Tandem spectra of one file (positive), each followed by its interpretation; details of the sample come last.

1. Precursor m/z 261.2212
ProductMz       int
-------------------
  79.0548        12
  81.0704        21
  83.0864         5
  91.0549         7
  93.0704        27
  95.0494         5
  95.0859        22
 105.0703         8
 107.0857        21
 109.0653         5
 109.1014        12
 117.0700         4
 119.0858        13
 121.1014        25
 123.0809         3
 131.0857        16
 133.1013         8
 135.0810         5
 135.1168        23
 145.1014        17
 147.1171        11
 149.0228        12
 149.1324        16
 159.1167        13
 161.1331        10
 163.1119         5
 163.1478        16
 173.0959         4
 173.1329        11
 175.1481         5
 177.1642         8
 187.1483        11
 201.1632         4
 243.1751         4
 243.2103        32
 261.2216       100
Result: Composition C18H29O+; not identified further. Class: Fatty Acyls. RT = 659 s.
Annotated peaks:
- 79.0548 C6H7+
- 81.0704 C6H9+
- 83.0864 C6H11+
- 91.0549 C7H7+
- 93.0704 C7H9+
- 95.0494 C6H7O+
- 95.0859 C7H11+
- 105.0703 C8H9+
- 107.0857 C8H11+
- 109.0653 C7H9O+
- 109.1014 C8H13+
- 117.0700 C9H9+
- 119.0858 C9H11+
- 121.1014 C9H13+
- 123.0809 C8H11O+
- 131.0857 C10H11+
- 133.1013 C10H13+
- 135.0810 C9H11O+
- 135.1168 C10H15+
- 145.1014 C11H13+
- 147.1171 C11H15+
- 149.1324 C11H17+
- 159.1167 C12H15+
- 161.1331 C12H17+
- 163.1119 C11H15O+ (C7H14 lost)
- 163.1478 C12H19+ (C6H10O lost)
- 173.1329 C13H17+ (C5H12O lost)
- 175.1481 C13H19+ (C5H10O lost)
- 177.1642 C13H21+ (C5H8O lost)
- 187.1483 C14H19+ (C4H10O lost)
- 261.2216 precursor

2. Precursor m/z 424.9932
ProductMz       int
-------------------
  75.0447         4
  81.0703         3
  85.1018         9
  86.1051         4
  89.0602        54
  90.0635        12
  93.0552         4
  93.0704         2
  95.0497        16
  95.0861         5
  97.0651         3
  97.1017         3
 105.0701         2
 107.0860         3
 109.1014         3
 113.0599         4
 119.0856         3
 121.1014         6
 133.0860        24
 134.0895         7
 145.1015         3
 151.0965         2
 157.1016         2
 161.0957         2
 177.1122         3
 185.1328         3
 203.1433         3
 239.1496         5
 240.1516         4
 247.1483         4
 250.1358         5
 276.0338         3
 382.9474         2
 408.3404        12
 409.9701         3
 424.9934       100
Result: Fragments with one fitting formula: 145.1015 C11H13+, 133.0860 C6H13O3+, 121.1014 C9H13+, 119.0856 C9H11+, 113.0599 C6H9O2+, 109.1014 C8H13+, 107.0860 C8H11+, 95.0861 C7H11+, 95.0497 C6H7O+, 93.0552 C3H9O3+, 89.0602 C4H9O2+, 85.1018 C6H13+, 81.0703 C6H9+, 75.0447 C3H7O2+. RT = 660 s

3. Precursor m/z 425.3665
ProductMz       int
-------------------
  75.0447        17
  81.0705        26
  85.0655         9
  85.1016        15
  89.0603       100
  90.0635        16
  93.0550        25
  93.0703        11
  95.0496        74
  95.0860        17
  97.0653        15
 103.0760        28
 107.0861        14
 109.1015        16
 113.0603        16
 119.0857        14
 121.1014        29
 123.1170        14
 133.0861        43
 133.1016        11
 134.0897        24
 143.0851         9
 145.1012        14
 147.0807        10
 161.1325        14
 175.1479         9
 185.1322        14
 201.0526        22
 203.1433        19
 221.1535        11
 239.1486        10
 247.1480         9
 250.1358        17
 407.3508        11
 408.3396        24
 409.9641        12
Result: [M+NH4]+ of C22H46O6; a weak lead is Laureth-5, CCCCCCCCCCCCOCCOCCOCCOCCOCCO or something close to it. Class: Organooxygen compounds. What was isolated is the M+1 isotope of that ion. RT = 661 s

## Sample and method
Source given for the study: environmental samples
Mass spectrometer: Q Exactive
Preparation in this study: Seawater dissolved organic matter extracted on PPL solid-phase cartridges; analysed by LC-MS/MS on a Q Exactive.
Sample metadata: extract: PPL solid phase extraction; material: seawater dissolved organic matter (PPL extract); setting: coastal survey (MBHUI)
Data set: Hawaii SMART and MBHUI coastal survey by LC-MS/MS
